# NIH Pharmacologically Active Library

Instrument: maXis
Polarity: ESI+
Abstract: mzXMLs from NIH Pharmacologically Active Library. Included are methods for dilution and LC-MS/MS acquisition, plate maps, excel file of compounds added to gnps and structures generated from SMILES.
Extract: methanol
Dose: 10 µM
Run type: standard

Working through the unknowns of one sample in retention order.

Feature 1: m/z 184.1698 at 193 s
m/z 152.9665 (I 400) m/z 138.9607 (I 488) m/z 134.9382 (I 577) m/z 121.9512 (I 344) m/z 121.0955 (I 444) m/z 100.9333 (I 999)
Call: Best ion formula, uncertain: C11H22NO+. Some main peaks are unassigned, so the spectrum may be mixed.

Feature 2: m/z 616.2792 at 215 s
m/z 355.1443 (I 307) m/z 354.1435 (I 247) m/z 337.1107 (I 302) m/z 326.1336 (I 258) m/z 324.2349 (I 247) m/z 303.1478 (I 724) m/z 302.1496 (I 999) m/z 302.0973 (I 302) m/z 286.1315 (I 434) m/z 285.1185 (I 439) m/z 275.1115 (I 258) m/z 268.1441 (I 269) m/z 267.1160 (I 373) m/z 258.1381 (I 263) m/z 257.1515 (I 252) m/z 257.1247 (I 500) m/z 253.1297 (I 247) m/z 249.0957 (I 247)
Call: Best ion formula, uncertain: C33H38N5O7+. A better scan would help confirm this. Confidence 0.57.
Peaks:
- 258.1381 = C6H20N5O6+
- 268.1441 = C16H18N3O+
- 285.1185 = C11H17N4O5+
- 326.1336 = C14H20N3O6+
- 355.1443 = C23H19N2O2+
Candidates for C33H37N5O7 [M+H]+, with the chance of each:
- 0.17 CN1CC(C(=O)NC2(C)OC3(O)C4CCCN4C(=O)C(Cc4ccccc4)N3C2=O)CC2c3cccc(NC=O)c3C(=O)CC21
- 0.12 CN1CC(O)(C(=O)NC2(C)OC3(O)C4CCCN4C(=O)C(Cc4ccccc4)N3C2=O)C(O)C2=C3C=CC=C4NC=C(CC21)C43
- 0.71 other

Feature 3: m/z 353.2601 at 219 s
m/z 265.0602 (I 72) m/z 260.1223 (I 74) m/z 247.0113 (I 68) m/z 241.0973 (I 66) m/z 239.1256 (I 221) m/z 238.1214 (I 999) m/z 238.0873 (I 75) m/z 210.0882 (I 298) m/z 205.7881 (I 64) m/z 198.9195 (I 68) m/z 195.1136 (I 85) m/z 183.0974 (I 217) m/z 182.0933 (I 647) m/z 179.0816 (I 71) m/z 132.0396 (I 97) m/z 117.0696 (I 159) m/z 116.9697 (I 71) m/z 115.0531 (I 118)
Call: The ion is C23H33N2O+. Some main peaks are unassigned, so the spectrum may be mixed.

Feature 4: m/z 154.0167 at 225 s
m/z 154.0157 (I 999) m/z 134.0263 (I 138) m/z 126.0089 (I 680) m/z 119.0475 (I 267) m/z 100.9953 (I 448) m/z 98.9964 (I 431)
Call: Best ion formula, uncertain: C6H5ClN3+. Some main peaks are unassigned, so the spectrum may be mixed.

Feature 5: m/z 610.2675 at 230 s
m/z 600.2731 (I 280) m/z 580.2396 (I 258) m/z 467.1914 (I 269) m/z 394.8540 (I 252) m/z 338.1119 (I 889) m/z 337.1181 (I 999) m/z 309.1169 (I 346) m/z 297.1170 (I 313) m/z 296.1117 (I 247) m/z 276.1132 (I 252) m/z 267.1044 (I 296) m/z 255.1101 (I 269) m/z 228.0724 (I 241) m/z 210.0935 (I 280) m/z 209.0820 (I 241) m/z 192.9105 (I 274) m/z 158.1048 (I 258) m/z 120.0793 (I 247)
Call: Ion C32H37N5NaO6+, likely [M+Na]+ of C32H37N5O6; structure open. Another ion of the same compound would help confirm this. Confidence 0.71.
Peaks:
- 210.0935 = C6H13N5NaO2+
- 267.1044 = C9H16N4NaO4+

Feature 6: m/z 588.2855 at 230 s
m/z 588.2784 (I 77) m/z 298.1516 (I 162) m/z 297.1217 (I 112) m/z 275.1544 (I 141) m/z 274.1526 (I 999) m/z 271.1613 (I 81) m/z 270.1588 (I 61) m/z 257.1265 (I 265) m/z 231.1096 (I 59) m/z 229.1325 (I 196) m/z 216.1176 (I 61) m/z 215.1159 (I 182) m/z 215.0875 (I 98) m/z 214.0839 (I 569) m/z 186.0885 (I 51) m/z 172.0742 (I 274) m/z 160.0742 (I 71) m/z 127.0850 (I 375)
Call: Ion C32H38N5O6+, likely [M+H]+ of C32H37N5O6; structure open. Confidence 0.76.
Peaks:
- 160.0742 = C10H10NO+
- 172.0742 = C11H10NO+
- 229.1325 = C14H17N2O+
- 270.1588 = C16H20N3O+
- 588.2784 = precursor
Candidates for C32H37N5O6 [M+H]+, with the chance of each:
- 0.34 CN1CC(C(=O)NC2(C)OC3(O)C4CCCN4C(=O)C(Cc4ccccc4)N3C2=O)CC2c3cccc(N)c3C(=O)CC21
- 0.66 other

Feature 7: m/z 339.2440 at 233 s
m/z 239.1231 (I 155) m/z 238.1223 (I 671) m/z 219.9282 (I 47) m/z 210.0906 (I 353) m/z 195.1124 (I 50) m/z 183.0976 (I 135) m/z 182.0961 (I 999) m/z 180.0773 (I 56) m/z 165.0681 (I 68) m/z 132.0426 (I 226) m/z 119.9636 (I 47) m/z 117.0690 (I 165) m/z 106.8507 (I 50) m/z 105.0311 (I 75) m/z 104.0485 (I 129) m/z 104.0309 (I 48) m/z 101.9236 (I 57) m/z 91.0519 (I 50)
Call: Ion C22H31N2O+, likely [M+H]+ of C22H30N2O; structure open. Class: Benzene and substituted derivatives. Confidence 0.73.
Peaks:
- 104.0485 = C7H6N+
- 117.0690 = C9H9+
- 132.0426 = C8H6NO+
- 165.0681 = C13H9+ loss of C9H22N2O
- 182.0961 = C13H12N+ loss of C9H19NO
- 210.0906 = C14H12NO+ loss of C8H19N
- 238.1223 = C16H16NO+ loss of C6H15N
Candidates, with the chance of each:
- 0.29 4-[di(propan-2-yl)amino]-2,2-diphenylbutanamide, CC(C)N(CCC(C(N)=O)(c1ccccc1)c1ccccc1)C(C)C as [M+H]+
- 0.12 (4-amino-4-oxo-3,3-diphenylbutyl)-triethylazanium, CC[N+](CC)(CC)CCC(C(N)=O)(c1ccccc1)c1ccccc1 as [M]+
- 0.59 other

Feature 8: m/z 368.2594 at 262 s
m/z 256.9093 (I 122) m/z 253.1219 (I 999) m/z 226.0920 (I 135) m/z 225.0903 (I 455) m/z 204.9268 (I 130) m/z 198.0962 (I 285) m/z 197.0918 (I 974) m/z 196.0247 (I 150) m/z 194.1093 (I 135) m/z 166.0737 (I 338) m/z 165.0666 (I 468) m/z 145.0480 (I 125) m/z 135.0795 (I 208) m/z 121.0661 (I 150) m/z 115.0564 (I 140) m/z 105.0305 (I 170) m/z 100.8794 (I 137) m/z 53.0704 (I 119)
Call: Best ion formula, uncertain: C24H34NO2+. Some main peaks are unassigned, so the spectrum may be mixed.

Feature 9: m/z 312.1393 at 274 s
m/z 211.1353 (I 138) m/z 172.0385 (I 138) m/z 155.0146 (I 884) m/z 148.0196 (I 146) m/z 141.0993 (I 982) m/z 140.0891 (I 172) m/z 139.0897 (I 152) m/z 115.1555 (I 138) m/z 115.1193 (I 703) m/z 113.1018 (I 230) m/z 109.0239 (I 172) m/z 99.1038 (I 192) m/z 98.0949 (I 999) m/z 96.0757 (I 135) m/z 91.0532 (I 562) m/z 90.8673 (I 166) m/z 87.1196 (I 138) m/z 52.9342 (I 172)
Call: Best ion formula, uncertain: C14H22N3O3S+. Another ion of the same compound would help confirm this.

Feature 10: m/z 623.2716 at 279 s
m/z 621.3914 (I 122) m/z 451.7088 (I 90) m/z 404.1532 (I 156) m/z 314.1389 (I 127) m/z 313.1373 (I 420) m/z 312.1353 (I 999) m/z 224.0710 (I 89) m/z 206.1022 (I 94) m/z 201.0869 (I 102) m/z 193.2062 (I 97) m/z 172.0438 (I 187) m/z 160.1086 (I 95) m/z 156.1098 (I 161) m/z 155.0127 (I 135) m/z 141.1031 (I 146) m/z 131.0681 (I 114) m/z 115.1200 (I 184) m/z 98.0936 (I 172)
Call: [2M+H]+ of C14H21N3O3S, probably tolazamide, Cc1ccc(S(=O)(=O)NC(=O)NN2CCCCCC2)cc1. Another ion of the same compound would help confirm this. Confidence 0.70.
Peaks:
- 141.1031 = C7H13N2O+ (piece *C(=O)NN1CCCCCC1)
- 160.1086 = C6H14N3O2+

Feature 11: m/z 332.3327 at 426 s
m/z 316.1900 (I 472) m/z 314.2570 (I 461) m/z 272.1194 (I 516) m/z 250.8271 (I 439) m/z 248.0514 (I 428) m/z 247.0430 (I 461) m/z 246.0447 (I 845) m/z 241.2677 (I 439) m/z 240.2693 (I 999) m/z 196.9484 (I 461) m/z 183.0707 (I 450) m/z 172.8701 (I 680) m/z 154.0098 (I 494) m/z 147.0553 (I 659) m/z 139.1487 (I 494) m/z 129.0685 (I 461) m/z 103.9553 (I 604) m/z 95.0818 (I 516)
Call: [M]+ of C23H42N; a weak lead is Benzyl-dimethyl-tetradecylammonium, CCCCCCCCCCCCCC[N+](C)(C)Cc1ccccc1 or something close to it. Some main peaks are unassigned, so the spectrum may be mixed.

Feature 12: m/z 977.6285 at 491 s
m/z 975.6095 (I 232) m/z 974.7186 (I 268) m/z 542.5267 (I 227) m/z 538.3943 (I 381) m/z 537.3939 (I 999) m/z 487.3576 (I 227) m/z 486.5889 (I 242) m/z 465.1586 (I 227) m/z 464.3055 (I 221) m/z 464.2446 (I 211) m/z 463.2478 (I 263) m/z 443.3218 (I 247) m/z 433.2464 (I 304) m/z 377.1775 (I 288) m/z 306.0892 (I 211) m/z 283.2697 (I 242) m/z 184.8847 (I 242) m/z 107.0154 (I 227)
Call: Best ion formula, uncertain: C58H91O8P2+. Another ion of the same compound would help confirm this. Confidence 0.62.
